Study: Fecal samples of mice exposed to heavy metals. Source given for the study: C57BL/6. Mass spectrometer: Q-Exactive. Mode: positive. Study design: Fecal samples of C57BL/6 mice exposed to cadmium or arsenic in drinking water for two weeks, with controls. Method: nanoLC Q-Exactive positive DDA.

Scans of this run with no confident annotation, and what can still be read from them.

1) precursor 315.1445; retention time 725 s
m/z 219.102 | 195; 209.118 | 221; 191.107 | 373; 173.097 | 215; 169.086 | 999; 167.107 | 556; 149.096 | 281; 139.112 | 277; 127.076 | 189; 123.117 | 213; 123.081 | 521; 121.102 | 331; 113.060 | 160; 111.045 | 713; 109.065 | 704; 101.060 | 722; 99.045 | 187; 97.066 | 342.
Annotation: Ion C15H23O7+, likely [M+H]+ of C15H22O7; structure open. (p = 0.82).
Peak formulas, by exact mass: 219.102 C13H15O3+ loss of C2H8O4 | 209.118 C12H17O3+ loss of C3H6O4 | 191.107 C12H15O2+ loss of C3H8O5 | 173.097 C12H13O+ loss of C3H10O6 | 169.086 C9H13O3+ loss of C6H10O4 | 167.107 C10H15O2+ loss of C5H8O5 | 149.096 C10H13O+ loss of C5H10O6 | 139.112 C9H15O+ loss of C6H8O6 | 127.076 C7H11O2+ loss of C8H12O5 | 123.117 C9H15+ loss of C6H8O7 | 123.081 C8H11O+ loss of C7H12O6 | 121.102 C9H13+ loss of C6H10O7 | 113.060 C6H9O2+ | 111.045 C6H7O2+ | 109.065 C7H9O+ | 101.060 C5H9O2+ | 99.045 C5H7O2+ | 97.066 C6H9O+

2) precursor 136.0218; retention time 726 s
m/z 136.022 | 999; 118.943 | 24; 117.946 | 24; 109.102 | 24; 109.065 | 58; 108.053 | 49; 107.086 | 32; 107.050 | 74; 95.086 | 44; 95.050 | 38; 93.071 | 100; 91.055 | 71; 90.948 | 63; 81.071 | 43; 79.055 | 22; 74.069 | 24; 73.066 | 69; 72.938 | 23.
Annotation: Tentative composition C7H6NS+. This spectrum alone may not be enough to confirm it.

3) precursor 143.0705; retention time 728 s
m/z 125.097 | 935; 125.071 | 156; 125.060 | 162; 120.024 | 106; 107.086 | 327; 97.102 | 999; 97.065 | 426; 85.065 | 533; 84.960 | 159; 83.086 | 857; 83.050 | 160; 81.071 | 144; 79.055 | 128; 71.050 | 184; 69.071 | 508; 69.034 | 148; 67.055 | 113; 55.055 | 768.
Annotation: Ion C7H11O3+, likely [M+H]+ of C7H10O3; structure open. (p = 0.75).
Peak formulas, by exact mass: 125.060 C7H9O2+ loss of H2O | 97.065 C6H9O+ loss of CH2O2 | 85.065 C5H9O+ loss of C2H2O2 | 83.050 C5H7O+ loss of C2H4O2 | 81.071 C6H9+ loss of CH2O3 | 79.055 C6H7+ loss of CH2O2 + H2O | 71.050 C4H7O+ loss of C3H4O2 | 69.071 C5H9+ loss of C2H2O3 | 69.034 C4H5O+ loss of C3H6O2 | 67.055 C5H7+ loss of C2H4O3 | 55.055 C4H7+ loss of C3H4O3

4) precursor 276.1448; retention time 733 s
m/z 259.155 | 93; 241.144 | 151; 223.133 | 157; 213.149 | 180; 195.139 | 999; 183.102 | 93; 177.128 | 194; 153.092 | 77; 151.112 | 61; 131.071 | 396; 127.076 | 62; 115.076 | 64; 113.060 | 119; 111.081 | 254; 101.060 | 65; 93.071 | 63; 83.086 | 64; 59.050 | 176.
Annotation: Tentative composition C12H22NO6+. This ion alone may not settle the call.

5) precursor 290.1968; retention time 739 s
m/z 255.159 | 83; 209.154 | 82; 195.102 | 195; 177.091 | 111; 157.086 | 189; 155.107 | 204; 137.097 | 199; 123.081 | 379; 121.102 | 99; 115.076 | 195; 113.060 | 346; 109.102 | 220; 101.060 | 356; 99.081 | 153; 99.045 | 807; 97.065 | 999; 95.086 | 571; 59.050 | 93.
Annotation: Ion C14H28NO5+, likely [M+NH4]+ of C14H24O5; structure open. A better scan would help confirm this. (p = 0.89).
Peak formulas, by exact mass: 255.159 C14H23O4+ loss of H2O + NH3 | 209.154 C13H21O2+ loss of CH7NO3 | 195.102 C11H15O3+ loss of C3H13NO2 | 177.091 C11H13O2+ loss of C3H15NO3 | 157.086 C8H13O3+ loss of C6H15NO2 | 155.107 C9H15O2+ loss of C5H13NO3 | 137.097 C9H13O+ loss of C5H15NO4 | 123.081 C8H11O+ loss of C6H17NO4 | 121.102 C9H13+ loss of C5H15NO5 | 115.076 C6H11O2+ loss of C8H17NO3 | 113.060 C6H9O2+ loss of C8H19NO3 | 109.102 C8H13+ loss of C6H15NO5 | 101.060 C5H9O2+ loss of C9H19NO3 | 99.081 C6H11O+ loss of C8H17NO4 | 99.045 C5H7O2+ loss of C9H21NO3 | 97.065 C6H9O+ loss of C8H19NO4 | 95.086 C7H11+ loss of C7H17NO5 | 59.050 C3H7O+

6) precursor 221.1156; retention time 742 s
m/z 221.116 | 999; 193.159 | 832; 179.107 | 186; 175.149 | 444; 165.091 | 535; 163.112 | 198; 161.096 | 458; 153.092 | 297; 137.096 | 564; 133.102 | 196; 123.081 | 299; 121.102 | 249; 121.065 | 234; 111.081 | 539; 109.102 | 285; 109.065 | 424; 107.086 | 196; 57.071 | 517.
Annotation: Tentative composition C11H18NaO3+. (p = 0.65).
Peak formulas, by exact mass: 221.116 C11H18NaO3+ (precursor) | 179.107 C11H15O2+ loss of H3NaO | 165.091 C10H13O2+ loss of CH5NaO | 163.112 C11H15O+ loss of H3NaO2 | 161.096 C11H13O+ loss of H5NaO2 | 153.092 C9H13O2+ loss of C2H5NaO | 137.096 C9H13O+ loss of C2H5NaO2 | 133.102 C10H13+ loss of CH5NaO3 | 123.081 C8H11O+ loss of C3H7NaO2 | 121.102 C9H13+ loss of C2H5NaO3 | 121.065 C8H9O+ loss of C3H9NaO2 | 111.081 C7H11O+ loss of C4H7NaO2 | 109.102 C8H13+ loss of C3H5NaO3 | 109.065 C7H9O+ loss of C4H9NaO2 | 107.086 C8H11+ loss of C3H7NaO3 | 57.071 C4H9+ loss of C7H9NaO3

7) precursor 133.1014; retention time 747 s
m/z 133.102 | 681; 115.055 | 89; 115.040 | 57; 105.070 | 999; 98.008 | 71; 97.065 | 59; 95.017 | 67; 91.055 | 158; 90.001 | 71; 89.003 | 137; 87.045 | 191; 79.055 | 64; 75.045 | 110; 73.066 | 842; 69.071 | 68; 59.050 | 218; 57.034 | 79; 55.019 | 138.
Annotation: Ion formula C10H13+; adduct and structure open.

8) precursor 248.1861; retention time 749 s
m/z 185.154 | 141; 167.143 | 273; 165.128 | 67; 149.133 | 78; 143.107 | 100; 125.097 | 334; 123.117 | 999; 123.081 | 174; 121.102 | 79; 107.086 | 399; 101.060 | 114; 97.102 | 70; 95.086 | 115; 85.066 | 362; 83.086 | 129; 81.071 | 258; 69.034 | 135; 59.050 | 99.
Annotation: Ion C12H26NO4+, likely [M+NH4]+ of C12H22O4; structure open. (p = 0.90).
Peak formulas, by exact mass: 185.154 C11H21O2+ loss of CH5NO2 | 167.143 C11H19O+ loss of CH7NO3 | 165.128 C11H17O+ loss of CH9NO3 | 149.133 C11H17+ loss of CH9NO4 | 143.107 C8H15O2+ loss of C4H11NO2 | 125.097 C8H13O+ loss of C4H13NO3 | 123.117 C9H15+ loss of C3H11NO4 | 123.081 C8H11O+ loss of C4H15NO3 | 121.102 C9H13+ loss of C3H13NO4 | 107.086 C8H11+ loss of C4H15NO4 | 101.060 C5H9O2+ loss of C7H17NO2 | 97.102 C7H13+ loss of C5H13NO4 | 95.086 C7H11+ loss of C5H15NO4 | 85.066 C5H9O+ loss of C7H17NO3 | 83.086 C6H11+ loss of C6H15NO4 | 81.071 C6H9+ loss of C6H17NO4 | 69.034 C4H5O+ loss of C8H21NO3 | 59.050 C3H7O+ loss of C9H19NO3

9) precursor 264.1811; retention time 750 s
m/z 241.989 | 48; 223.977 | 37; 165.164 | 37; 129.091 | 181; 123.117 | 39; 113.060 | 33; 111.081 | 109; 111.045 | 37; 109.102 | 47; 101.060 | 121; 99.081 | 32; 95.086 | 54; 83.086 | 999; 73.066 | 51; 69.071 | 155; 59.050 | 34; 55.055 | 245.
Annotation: Tentative composition C12H26NO5+. (p = 0.88).
Peak formulas, by exact mass: 129.091 C7H13O2+ loss of C5H13NO3 | 111.081 C7H11O+ loss of C5H15NO4 | 109.102 C8H13+ loss of C4H13NO5 | 101.060 C5H9O2+ loss of C7H17NO3 | 95.086 C7H11+ loss of C5H15NO5 | 83.086 C6H11+ loss of C6H15NO5 | 73.066 C4H9O+ loss of C8H17NO4 | 69.071 C5H9+ loss of C7H17NO5 | 55.055 C4H7+

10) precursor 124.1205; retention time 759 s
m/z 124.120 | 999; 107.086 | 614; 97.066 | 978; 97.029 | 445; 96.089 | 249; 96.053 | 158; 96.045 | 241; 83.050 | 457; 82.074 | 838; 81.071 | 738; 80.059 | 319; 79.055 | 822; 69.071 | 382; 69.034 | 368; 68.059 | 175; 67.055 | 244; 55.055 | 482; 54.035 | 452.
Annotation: Ion formula C9H15+; adduct and structure open. The selected precursor is its M+1 isotope peak.

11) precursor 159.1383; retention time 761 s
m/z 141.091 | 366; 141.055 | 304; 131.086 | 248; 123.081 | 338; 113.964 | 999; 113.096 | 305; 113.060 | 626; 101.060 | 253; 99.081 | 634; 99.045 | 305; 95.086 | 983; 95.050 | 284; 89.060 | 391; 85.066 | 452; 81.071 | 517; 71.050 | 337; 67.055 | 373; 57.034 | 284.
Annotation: Ion C9H19O2+, likely [M+H]+ of C9H18O2; structure open. (p = 0.96).
Peak formulas, by exact mass: 113.096 C7H13O+ loss of C2H6O | 101.060 C5H9O2+ loss of C4H10 | 99.081 C6H11O+ loss of C3H8O | 95.086 C7H11+ loss of C2H8O2 | 85.066 C5H9O+ loss of C4H10O | 81.071 C6H9+ loss of C3H10O2 | 71.050 C4H7O+ loss of C5H12O | 67.055 C5H7+ loss of C4H12O2 | 57.034 C3H5O+ loss of C6H14O

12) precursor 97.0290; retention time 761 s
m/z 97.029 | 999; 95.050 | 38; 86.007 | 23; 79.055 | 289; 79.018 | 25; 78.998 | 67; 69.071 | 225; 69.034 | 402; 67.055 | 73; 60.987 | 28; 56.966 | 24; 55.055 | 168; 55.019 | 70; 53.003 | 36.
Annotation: Ion C5H5O2+, likely [M+H]+ of C5H4O2; structure open.

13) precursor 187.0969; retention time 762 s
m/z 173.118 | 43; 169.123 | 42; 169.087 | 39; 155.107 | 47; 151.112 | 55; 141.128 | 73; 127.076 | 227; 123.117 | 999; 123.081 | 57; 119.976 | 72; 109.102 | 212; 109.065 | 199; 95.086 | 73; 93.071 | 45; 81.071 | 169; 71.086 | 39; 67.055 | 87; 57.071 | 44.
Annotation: Ion C9H15O4+, likely [M+H]+ of C9H14O4; structure open.

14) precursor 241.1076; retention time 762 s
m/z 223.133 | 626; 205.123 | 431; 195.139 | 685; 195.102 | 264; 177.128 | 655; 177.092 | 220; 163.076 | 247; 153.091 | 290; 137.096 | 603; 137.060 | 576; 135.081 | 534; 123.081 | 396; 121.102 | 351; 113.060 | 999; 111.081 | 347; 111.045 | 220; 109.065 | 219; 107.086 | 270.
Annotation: Ion C12H17O5+, likely [M+H]+ of C12H16O5; structure open. (p = 0.84).
Peak formulas, by exact mass: 195.102 C11H15O3+ loss of CH2O2 | 177.092 C11H13O2+ loss of CH2O2 + H2O | 163.076 C10H11O2+ loss of C2H6O3 | 153.091 C9H13O2+ loss of C3H4O3 | 137.096 C9H13O+ loss of C3H4O4 | 137.060 C8H9O2+ loss of C4H8O3 | 135.081 C9H11O+ loss of C3H6O4 | 123.081 C8H11O+ loss of C4H6O4 | 121.102 C9H13+ loss of C3H4O5 | 113.060 C6H9O2+ loss of C6H8O3 | 111.081 C7H11O+ loss of C5H6O4 | 111.045 C6H7O2+ loss of C6H10O3 | 109.065 C7H9O+ loss of C5H8O4 | 107.086 C8H11+ loss of C4H6O5

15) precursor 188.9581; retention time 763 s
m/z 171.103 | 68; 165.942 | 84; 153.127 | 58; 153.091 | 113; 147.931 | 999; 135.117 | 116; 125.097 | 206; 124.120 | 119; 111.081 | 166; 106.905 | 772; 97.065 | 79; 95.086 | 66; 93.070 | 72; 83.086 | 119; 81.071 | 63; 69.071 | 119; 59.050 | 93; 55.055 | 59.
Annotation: No formula scored well. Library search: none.
